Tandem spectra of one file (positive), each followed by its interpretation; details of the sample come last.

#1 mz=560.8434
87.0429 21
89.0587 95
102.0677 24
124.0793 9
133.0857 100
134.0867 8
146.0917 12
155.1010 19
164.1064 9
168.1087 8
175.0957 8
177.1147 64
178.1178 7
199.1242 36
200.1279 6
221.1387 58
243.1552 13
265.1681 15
By mass alone: 146.0917 C5H12N3O2+, 89.0587 C4H9O2+, 87.0429 C4H7O2+. RT = 3.5 min

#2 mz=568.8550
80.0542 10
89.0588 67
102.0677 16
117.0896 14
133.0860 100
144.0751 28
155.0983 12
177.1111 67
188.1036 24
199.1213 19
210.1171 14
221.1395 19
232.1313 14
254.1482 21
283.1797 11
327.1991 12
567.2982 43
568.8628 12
By mass alone: 133.0860 C6H13O3+, 89.0588 C4H9O2+. RT = 3.6 min

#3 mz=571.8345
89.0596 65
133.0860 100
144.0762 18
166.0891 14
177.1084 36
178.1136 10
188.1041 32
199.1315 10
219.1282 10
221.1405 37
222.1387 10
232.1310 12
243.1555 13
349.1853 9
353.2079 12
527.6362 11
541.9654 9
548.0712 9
By mass alone: 144.0762 C5H10N3O2+, 133.0860 C6H13O3+, 89.0596 C4H9O2+. RT = 3.6 min

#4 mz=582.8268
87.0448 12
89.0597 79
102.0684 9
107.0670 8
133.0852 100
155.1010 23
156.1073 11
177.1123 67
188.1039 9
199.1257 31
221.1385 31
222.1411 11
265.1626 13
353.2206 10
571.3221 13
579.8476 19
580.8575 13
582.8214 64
By mass alone: 89.0597 C4H9O2+, 87.0448 C4H7O2+. RT = 3.6 min

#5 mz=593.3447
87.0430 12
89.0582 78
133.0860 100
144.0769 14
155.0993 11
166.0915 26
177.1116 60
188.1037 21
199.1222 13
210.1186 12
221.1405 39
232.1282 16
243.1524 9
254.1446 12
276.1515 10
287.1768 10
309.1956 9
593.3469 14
By mass alone: 133.0860 C6H13O3+, 87.0430 C4H7O2+. RT = 3.6 min

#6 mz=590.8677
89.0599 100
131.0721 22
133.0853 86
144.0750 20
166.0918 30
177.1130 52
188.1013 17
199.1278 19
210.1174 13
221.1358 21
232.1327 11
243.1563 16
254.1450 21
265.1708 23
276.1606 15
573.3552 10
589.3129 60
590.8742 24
By mass alone: 89.0599 C4H9O2+. RT = 3.6 min

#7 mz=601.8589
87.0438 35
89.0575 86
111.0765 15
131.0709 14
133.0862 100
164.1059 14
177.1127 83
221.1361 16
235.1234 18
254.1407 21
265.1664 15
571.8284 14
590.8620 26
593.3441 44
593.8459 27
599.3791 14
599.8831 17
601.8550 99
By mass alone: 133.0862 C6H13O3+, 131.0709 C6H11O3+, 87.0438 C4H7O2+. RT = 3.6 min

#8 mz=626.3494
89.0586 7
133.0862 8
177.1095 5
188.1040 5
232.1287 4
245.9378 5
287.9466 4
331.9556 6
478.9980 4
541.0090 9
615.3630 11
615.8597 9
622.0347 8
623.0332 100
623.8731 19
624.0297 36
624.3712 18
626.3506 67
Ion formula probably C30H53NNaO11+. This ion alone may not settle the call. Much of the strong signal is not assigned to this ion. RT = 3.6 min

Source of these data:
Organism: Homo sapiens
MS platform: maXis impact HD
Material: stool (fecal swab)
Method: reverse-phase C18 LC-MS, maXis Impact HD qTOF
Extract: 90% ethanol-water
Data set: American Gut Phase 1 - Metabolomics
